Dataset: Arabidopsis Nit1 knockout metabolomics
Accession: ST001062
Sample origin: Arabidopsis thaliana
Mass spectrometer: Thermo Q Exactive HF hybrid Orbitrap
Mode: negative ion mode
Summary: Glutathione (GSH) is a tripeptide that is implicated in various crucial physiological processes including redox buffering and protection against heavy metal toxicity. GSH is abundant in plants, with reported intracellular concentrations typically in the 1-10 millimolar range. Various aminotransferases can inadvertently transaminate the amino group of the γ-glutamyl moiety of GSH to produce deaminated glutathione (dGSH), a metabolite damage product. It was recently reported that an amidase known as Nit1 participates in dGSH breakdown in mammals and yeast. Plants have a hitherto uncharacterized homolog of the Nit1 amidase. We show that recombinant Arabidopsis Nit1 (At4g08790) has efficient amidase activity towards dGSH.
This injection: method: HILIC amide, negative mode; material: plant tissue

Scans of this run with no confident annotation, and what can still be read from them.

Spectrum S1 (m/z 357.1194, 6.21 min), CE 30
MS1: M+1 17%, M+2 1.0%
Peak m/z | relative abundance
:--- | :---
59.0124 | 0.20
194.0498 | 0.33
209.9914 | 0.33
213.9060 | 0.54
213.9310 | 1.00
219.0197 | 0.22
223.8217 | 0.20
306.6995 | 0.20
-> Tentative composition C14H22NaO9-. This ion alone may not settle the call. Some main peaks are unassigned, so the spectrum may be mixed.

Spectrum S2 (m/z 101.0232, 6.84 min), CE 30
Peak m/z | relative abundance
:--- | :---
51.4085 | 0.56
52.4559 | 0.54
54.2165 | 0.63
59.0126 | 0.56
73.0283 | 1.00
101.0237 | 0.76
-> The ion is C4H5O3-.

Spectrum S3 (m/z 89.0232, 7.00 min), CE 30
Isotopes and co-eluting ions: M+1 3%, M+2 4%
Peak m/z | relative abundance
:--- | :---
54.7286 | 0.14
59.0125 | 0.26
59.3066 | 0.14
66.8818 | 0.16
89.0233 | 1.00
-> Ion C3H5O3-, likely [M-H]- of C3H6O3; structure open.

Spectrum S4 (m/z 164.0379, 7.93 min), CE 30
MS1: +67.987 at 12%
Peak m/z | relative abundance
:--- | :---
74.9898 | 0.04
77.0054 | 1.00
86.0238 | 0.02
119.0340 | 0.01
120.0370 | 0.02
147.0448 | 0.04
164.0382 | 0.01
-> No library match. No confident formula.

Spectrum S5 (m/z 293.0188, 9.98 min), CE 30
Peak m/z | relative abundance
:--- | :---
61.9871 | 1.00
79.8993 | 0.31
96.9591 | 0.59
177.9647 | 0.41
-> Reads as inorganic or metal-containing ion.
